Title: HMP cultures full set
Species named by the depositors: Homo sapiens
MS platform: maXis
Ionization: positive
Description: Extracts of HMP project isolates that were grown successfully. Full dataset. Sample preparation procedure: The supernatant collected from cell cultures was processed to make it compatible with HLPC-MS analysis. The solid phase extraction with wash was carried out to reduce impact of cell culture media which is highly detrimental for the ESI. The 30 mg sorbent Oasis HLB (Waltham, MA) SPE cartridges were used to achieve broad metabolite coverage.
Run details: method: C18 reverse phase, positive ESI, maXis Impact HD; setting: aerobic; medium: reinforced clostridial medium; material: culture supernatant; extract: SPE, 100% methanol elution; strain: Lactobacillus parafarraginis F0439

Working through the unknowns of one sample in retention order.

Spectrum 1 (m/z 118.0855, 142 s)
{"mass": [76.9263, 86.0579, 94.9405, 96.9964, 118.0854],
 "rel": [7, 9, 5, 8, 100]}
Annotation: Tentative composition C5H12NO2+. This scan alone may not settle the call.

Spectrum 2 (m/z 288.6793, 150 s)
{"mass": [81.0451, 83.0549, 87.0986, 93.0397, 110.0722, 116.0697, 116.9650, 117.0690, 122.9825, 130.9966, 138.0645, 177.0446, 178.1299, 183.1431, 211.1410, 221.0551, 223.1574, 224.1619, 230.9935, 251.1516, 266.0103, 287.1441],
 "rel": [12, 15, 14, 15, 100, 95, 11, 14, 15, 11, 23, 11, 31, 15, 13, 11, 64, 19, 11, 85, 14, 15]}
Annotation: Low-mass fragments fit 81.0451 C4H5N2+. No formula scored well. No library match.

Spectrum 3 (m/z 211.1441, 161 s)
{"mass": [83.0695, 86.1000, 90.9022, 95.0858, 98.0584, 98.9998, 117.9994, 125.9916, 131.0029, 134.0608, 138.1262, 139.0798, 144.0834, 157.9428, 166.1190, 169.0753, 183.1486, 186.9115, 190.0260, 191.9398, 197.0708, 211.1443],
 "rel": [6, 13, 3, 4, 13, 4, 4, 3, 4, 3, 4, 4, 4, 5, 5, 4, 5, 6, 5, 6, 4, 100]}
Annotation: Ion C11H19N2O2+, likely [M+H]+ of C11H18N2O2; structure open.
